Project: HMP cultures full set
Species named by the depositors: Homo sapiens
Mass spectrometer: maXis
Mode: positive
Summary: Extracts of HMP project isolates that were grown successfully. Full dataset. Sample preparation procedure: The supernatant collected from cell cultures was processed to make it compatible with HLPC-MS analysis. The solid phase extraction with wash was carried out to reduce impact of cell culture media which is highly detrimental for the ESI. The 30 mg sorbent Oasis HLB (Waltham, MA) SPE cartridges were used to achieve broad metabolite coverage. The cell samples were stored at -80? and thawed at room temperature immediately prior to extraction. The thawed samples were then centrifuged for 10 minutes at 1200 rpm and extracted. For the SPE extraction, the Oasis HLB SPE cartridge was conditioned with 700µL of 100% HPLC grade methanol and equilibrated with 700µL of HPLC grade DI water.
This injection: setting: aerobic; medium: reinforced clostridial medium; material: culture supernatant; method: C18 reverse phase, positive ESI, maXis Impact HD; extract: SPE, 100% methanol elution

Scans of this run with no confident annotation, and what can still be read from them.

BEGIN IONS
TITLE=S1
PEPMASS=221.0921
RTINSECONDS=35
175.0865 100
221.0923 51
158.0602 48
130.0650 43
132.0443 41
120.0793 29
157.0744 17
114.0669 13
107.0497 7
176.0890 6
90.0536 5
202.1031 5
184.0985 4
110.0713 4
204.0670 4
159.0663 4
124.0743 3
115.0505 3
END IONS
Tentatively Oxindolylalanine, NC(CC1C(=O)Nc2ccccc21)C(=O)O (C11H12N2O3, [M+H]+).
Chance of each structure for C11H12N2O3 [M+H]+: Oxindolylalanine, NC(CC1C(=O)Nc2ccccc21)C(=O)O: 52% | 2-(3-amino-2-oxo-3,4-dihydro-1H-quinolin-4-yl)acetic acid, NC1C(=O)Nc2ccccc2C1CC(=O)O: 4% | not listed: 44%
Peak formulas, by exact mass: 221.0923 C11H13N2O3+ (precursor) | 175.0865 C10H11N2O+ loss of CH2O2 | 158.0602 C10H8NO+ loss of CH5NO2 | 157.0744 C10H9N2+ loss of CH2O2 + H2O | 132.0443 C8H6NO+ loss of C3H7NO2 | 130.0650 C9H8N+ loss of C2H5NO3 | 107.0497 C7H7O+ loss of C4H6N2O2 | 90.0536 C3H8NO2+ loss of C8H5NO

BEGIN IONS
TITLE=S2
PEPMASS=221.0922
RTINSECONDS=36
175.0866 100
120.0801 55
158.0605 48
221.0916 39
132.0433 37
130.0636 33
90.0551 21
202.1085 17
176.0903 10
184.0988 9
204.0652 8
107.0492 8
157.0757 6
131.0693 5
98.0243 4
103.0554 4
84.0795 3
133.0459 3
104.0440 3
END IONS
Tentatively Oxindolylalanine, NC(CC1C(=O)Nc2ccccc21)C(=O)O (C11H12N2O3, [M+H]+).
Chance of each structure for C11H12N2O3 [M+H]+: Oxindolylalanine, NC(CC1C(=O)Nc2ccccc21)C(=O)O: 51% | 2-(3-amino-2-oxo-3,4-dihydro-1H-quinolin-4-yl)acetic acid, NC1C(=O)Nc2ccccc2C1CC(=O)O: 4% | not listed: 45%
Peak formulas, by exact mass: 221.0916 C11H13N2O3+ (precursor) | 204.0652 C11H10NO3+ loss of NH3 | 175.0866 C10H11N2O+ loss of CH2O2 | 157.0757 C10H9N2+ loss of CH2O2 + H2O | 132.0433 C8H6NO+ loss of C3H7NO2 | 130.0636 C9H8N+ loss of C2H5NO3 | 107.0492 C7H7O+ loss of C4H6N2O2 | 98.0243 C4H4NO2+ loss of C7H9NO | 90.0551 C3H8NO2+ loss of C8H5NO

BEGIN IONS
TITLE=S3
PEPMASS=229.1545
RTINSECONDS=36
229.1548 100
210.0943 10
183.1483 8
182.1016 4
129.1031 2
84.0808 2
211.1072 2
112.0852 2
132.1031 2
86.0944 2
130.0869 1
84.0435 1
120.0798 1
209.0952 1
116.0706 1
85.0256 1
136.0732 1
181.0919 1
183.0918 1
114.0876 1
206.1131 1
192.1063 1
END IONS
Ion formula C11H21N2O3+; adduct and structure open. This scan alone may not settle the call.

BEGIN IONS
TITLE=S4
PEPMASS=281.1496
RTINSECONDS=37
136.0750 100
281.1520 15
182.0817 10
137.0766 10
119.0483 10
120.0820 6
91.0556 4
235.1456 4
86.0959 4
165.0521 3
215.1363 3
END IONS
Likely formula C14H20N2O4 ([M+H]+, ion C14H21N2O4+). This scan alone may not settle the call.
Chance of each structure for C14H20N2O4 [M+H]+: Tyrosyl-Valine, CC(C)C(NC(=O)C(N)Cc1ccc(O)cc1)C(=O)O: 17% | CCCC(N)C(=O)NC(Cc1ccc(O)cc1)C(=O)O: 3% | not listed: 80%
Peak formulas, by exact mass: 182.0817 C12H10N2+• | 136.0750 C8H10NO+ loss of C6H11NO3 | 119.0483 C8H7O+ loss of C6H14N2O3

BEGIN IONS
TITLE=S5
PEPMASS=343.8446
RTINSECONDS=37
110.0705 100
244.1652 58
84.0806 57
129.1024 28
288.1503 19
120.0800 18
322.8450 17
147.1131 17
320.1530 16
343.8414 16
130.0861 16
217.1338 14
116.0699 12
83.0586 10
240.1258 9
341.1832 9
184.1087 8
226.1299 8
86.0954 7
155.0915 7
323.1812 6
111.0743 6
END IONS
Small ions: 130.0861 C6H12NO2+, 116.0699 C5H10NO2+, 86.0954 C5H12N+, 84.0806 C5H10N+.

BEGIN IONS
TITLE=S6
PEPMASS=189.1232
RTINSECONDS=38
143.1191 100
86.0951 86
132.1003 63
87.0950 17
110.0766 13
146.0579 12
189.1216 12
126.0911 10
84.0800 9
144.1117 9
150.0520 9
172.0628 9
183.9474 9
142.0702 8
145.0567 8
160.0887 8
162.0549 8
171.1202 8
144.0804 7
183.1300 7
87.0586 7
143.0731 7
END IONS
Likely formula C8H16N2O3 ([M+H]+, ion C8H17N2O3+). Likely class: Carboxylic acids and derivatives.
Chance of each structure for C8H16N2O3 [M+H]+: Gly-Leu, CC(C)CC(NC(=O)CN)C(=O)O: 44% | Gly-Ile, CCC(C)C(NC(=O)CN)C(=O)O: 5% | not listed: 51%
Peak formulas, by exact mass: 189.1216 C8H17N2O3+ (precursor) | 132.1003 C6H14NO2+ loss of C2H3NO | 126.0911 C7H12NO+ loss of CH5NO2 | 86.0951 C5H12N+ loss of C3H5NO3 | 84.0800 C5H10N+ loss of C3H7NO3

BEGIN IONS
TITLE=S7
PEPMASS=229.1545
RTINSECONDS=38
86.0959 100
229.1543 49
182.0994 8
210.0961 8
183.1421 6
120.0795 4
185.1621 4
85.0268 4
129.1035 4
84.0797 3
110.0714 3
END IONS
Likely formula C11H20N2O3 ([M+H]+, ion C11H21N2O3+). Likely class: Carboxylic acids and derivatives.
Peak formulas, by exact mass: 229.1543 C11H21N2O3+ (precursor) | 86.0959 C5H12N+ loss of C6H9NO3 | 85.0268 C4H5O2+ loss of C7H16N2O

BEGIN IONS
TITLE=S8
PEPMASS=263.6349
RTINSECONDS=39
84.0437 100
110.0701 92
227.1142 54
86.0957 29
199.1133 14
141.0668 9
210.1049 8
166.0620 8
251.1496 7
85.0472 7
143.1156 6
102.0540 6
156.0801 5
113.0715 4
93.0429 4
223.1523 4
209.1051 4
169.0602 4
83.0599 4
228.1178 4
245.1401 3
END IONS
Unknown.
